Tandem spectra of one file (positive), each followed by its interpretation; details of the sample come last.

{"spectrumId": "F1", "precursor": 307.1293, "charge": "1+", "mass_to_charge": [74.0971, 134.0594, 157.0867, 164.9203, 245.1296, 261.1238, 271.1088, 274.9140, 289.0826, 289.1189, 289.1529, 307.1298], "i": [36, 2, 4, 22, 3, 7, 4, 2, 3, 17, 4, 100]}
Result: Ion formula probably C15H19N2O5+. This scan alone may not settle the call. Elutes at 1.0 min.
Peaks: 74.0971 C4H12N+ | 157.0867 C8H13O3+ (C7H6N2O2 lost) | 245.1296 C14H17N2O2+ (CH2O3 lost) | 261.1238 C14H17N2O3+ (CH2O2 lost) | 271.1088 C15H15N2O3+ (2 H2O lost) | 289.1189 C15H17N2O4+ (H2O lost) | 307.1298 precursor

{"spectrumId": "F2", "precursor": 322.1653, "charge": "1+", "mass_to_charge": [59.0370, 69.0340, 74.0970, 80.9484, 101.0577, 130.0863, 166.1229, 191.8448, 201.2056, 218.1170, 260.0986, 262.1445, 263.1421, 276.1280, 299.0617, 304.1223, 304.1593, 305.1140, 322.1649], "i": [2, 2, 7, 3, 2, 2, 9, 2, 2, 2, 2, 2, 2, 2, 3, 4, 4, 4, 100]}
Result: Ion formula probably C17H24NO5+. This scan alone may not settle the call. Elutes at 1.0 min.

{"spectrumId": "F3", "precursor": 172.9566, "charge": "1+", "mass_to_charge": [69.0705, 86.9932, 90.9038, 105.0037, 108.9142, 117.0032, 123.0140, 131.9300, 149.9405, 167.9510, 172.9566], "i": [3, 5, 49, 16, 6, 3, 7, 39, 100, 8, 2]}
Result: Likely inorganic or metal-containing ion. Elutes at 1.0 min.

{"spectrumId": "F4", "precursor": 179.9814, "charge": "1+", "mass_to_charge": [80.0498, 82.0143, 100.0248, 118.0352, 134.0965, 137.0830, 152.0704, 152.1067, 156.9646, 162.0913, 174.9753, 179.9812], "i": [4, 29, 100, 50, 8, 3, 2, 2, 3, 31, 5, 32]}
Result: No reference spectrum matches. Formula: undetermined. Neutral losses: SO3 to 100.0248. Elutes at 1.0 min.

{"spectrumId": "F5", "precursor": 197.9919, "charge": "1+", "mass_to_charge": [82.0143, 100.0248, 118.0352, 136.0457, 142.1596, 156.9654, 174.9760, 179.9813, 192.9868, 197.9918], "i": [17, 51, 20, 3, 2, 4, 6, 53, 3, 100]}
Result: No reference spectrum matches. Formula: undetermined. Neutral losses: H2O to 179.9813, SO3 to 118.0352. Elutes at 0.8 min.

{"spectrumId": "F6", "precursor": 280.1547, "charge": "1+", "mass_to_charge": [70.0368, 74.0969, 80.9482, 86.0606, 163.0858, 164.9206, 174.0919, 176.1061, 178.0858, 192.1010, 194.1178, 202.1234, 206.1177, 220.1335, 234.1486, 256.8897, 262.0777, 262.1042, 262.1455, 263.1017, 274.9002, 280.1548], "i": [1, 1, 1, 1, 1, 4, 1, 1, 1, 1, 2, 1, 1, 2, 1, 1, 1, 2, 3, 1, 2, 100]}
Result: Ion formula probably C15H22NO4+. Elutes at 0.9 min.

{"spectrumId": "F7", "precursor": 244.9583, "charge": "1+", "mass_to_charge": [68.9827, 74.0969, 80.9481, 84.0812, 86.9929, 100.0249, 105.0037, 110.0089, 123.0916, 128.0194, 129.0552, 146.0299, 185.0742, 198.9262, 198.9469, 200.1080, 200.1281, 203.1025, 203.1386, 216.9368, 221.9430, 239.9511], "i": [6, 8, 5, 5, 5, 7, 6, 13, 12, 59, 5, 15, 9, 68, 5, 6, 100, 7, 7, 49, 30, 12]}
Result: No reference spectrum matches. Formula: undetermined. Elutes at 1.0 min.

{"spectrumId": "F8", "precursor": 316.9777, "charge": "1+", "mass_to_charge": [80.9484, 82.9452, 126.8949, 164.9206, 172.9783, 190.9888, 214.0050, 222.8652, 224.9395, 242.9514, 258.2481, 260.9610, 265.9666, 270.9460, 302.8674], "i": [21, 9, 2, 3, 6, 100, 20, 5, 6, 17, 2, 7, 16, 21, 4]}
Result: Likely inorganic or metal-containing ion. Elutes at 0.8 min.

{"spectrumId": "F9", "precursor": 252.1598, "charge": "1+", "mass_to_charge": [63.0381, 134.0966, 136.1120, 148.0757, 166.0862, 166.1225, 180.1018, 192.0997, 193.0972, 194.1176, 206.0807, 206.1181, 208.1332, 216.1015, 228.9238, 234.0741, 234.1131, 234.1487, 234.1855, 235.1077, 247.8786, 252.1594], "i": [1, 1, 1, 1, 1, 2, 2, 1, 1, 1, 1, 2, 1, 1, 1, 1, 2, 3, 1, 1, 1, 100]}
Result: Ion formula probably C14H22NO3+. Elutes at 0.9 min.
Peaks: 134.0966 C9H12N+ (C5H10O3 lost) | 136.1120 C9H14N+ (C5H8O3 lost) | 148.0757 C9H10NO+ (C5H12O2 lost) | 166.0862 C9H12NO2+ (C5H10O lost) | 166.1225 C10H16NO+ (C4H6O2 lost) | 180.1018 C10H14NO2+ (C4H8O lost) | 194.1176 C11H16NO2+ (C3H6O lost) | 206.1181 C12H16NO2+ (C2H6O lost) | 208.1332 C12H18NO2+ (C2H4O lost) | 234.1487 C14H20NO2+ (H2O lost) | 252.1594 precursor

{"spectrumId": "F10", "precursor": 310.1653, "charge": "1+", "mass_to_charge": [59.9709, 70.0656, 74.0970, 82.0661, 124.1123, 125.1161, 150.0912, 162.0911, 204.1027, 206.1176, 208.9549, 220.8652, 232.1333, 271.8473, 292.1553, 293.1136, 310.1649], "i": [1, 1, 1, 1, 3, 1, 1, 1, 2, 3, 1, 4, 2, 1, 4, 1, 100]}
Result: Ion formula probably C16H24NO5+. This scan alone may not settle the call. Elutes at 0.9 min.
Peaks: 70.0656 C4H8N+ | 74.0970 C4H12N+ | 82.0661 C5H8N+ | 124.1123 C8H14N+ (C8H10O5 lost) | 150.0912 C9H12NO+ (C7H12O4 lost) | 162.0911 C10H12NO+ (C6H12O4 lost) | 204.1027 C12H14NO2+ (C4H10O3 lost) | 206.1176 C12H16NO2+ (C4H8O3 lost) | 232.1333 C14H18NO2+ (C2H6O3 lost) | 292.1553 C16H22NO4+ (H2O lost) | 310.1649 precursor

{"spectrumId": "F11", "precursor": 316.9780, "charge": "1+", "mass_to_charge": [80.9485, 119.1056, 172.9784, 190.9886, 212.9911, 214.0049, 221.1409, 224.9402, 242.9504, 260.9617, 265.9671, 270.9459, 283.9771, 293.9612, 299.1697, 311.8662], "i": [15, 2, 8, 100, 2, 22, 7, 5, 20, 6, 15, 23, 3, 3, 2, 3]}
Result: Likely inorganic or metal-containing ion. Elutes at 0.9 min.

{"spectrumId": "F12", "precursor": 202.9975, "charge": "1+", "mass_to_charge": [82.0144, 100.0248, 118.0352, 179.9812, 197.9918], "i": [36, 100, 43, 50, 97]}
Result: Reads as magnesium adduct ion (MgC4H7N2O4S+). Elutes at 0.9 min.

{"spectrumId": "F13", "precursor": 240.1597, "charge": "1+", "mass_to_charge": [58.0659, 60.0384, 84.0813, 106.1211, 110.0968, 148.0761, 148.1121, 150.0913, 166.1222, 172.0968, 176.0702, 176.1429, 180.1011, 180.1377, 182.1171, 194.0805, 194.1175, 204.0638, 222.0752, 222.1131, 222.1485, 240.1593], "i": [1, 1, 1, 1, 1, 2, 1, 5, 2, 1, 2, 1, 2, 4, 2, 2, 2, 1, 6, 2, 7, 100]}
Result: The ion is C13H22NO3+. Elutes at 0.9 min.

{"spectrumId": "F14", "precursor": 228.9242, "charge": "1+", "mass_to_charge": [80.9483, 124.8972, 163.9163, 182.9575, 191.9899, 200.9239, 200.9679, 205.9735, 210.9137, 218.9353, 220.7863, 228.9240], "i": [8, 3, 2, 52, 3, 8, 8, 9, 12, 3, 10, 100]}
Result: Likely inorganic or metal-containing ion. Elutes at 0.7 min.

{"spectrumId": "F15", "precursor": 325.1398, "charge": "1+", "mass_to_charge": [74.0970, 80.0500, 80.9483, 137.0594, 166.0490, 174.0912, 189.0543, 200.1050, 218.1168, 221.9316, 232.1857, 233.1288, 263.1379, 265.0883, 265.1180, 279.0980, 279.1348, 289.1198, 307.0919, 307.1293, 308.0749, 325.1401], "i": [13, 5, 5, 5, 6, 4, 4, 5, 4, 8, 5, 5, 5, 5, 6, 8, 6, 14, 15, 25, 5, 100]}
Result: Ion formula probably C15H21N2O6+. Elutes at 1.0 min.
Peaks: 74.0970 C4H12N+ | 80.0500 C5H6N+ | 137.0594 C8H9O2+ (C7H12N2O4 lost) | 174.0912 C11H12NO+ (C4H9NO5 lost) | 189.0543 C11H9O3+ (C4H12N2O3 lost) | 233.1288 C13H17N2O2+ (C2H4O4 lost) | 279.0980 C13H15N2O5+ (C2H6O lost) | 279.1348 C14H19N2O4+ (CH2O2 lost) | 289.1198 C15H17N2O4+ (2 H2O lost) | 307.1293 C15H19N2O5+ (H2O lost) | 325.1401 precursor

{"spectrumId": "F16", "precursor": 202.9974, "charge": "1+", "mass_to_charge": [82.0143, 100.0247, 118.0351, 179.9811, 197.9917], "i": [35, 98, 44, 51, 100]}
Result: Reads as magnesium adduct ion (MgC4H7N2O4S+). Elutes at 1.0 min.

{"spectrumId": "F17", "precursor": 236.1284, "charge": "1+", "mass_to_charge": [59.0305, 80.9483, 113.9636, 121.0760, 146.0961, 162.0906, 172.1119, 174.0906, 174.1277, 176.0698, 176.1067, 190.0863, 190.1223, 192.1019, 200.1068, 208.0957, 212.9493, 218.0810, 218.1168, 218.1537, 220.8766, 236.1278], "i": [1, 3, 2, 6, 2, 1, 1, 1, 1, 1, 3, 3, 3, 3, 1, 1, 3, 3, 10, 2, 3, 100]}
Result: Ion formula probably C13H18NO3+. Elutes at 1.0 min.

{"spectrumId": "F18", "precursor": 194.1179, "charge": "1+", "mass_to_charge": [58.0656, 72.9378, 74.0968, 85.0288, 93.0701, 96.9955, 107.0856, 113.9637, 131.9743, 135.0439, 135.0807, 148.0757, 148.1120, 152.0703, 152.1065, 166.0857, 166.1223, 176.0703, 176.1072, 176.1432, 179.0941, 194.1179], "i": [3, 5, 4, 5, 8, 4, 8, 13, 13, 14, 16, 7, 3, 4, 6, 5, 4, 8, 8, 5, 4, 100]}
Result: Ion formula probably C11H16NO2+. Elutes at 1.0 min.
Peaks: 58.0656 C3H8N+ (C8H8O2 lost) | 74.0968 C4H12N+ (C7H4O2 lost) | 85.0288 C4H5O2+ (C7H11N lost) | 93.0701 C7H9+ (C4H7NO2 lost) | 107.0856 C8H11+ (C3H5NO2 lost) | 135.0439 C8H7O2+ (C3H9N lost) | 135.0807 C9H11O+ (C2H5NO lost) | 148.0757 C9H10NO+ (C2H6O lost) | 148.1120 C10H14N+ (CH2O2 lost) | 152.0703 C8H10NO2+ (C3H6 lost) | 152.1065 C9H14NO+ (C2H2O lost) | 166.1223 C10H16NO+ (CO lost) | 176.1072 C11H14NO+ (H2O lost) | 179.0941 C10H13NO2+• | 194.1179 precursor

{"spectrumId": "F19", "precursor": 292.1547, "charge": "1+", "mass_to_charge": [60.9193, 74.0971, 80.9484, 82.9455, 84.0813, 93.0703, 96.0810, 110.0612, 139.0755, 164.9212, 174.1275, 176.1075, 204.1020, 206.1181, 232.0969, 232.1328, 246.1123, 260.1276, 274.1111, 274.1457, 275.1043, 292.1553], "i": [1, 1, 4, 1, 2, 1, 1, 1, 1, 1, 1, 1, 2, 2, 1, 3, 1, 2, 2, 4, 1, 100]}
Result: Ion formula probably C16H22NO4+. Elutes at 1.0 min.

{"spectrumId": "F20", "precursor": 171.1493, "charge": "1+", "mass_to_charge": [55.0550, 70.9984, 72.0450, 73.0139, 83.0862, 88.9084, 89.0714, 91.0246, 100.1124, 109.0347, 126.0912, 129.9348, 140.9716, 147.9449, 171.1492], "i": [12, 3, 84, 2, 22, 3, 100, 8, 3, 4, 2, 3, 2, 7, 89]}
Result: Likely formula C9H18N2O ([M+H]+, ion C9H19N2O+). Elutes at 0.8 min.
Ranked candidates for C9H18N2O [M+H]+: 3-Cyclohexyl-1,1-dimethylurea, CN(C)C(=O)NC1CCCCC1, p=14% | not listed, p=86%
Peaks: 55.0550 C4H7+ (C5H12N2O lost) | 72.0450 C3H6NO+ (C6H13N lost) | 83.0862 C6H11+ (C3H8N2O lost) | 89.0714 C3H9N2O+ (C6H10 lost) | 171.1492 precursor

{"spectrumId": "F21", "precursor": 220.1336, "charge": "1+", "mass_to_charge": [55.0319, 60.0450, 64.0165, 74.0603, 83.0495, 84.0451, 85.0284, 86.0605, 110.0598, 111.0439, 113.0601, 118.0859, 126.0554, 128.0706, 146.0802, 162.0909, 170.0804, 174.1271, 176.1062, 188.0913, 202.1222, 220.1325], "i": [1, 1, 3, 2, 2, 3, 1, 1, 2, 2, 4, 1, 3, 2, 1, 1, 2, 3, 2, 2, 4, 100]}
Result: Likely formula C13H17NO2 ([M+H]+, ion C13H18NO2+). Elutes at 1.0 min.
Peaks: 60.0450 C2H6NO+ (C11H12O lost) | 74.0603 C3H8NO+ (C10H10O lost) | 83.0495 C5H7O+ (C8H11NO lost) | 84.0451 C4H6NO+ (C9H12O lost) | 85.0284 C4H5O2+ (C9H13N lost) | 86.0605 C4H8NO+ (C9H10O lost) | 110.0598 C6H8NO+ (C7H10O lost) | 111.0439 C6H7O2+ (C7H11N lost) | 113.0601 C6H9O2+ (C7H9N lost) | 118.0859 C5H12NO2+ (C8H6 lost) | 126.0554 C6H8NO2+ (C7H10 lost) | 128.0706 C6H10NO2+ (C7H8 lost) | 162.0909 C10H12NO+ (C3H6O lost) | 220.1325 precursor

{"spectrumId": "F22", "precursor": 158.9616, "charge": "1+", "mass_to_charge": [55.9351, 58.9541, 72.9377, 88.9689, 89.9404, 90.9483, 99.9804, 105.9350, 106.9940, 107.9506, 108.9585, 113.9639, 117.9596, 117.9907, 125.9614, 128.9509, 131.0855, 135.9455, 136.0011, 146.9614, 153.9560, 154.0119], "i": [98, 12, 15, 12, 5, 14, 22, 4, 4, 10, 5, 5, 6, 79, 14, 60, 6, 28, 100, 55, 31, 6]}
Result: Likely inorganic or metal-containing ion. Elutes at 1.0 min.

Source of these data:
Source given for the study: environmental samples
Instrument: Q Exactive
Preparation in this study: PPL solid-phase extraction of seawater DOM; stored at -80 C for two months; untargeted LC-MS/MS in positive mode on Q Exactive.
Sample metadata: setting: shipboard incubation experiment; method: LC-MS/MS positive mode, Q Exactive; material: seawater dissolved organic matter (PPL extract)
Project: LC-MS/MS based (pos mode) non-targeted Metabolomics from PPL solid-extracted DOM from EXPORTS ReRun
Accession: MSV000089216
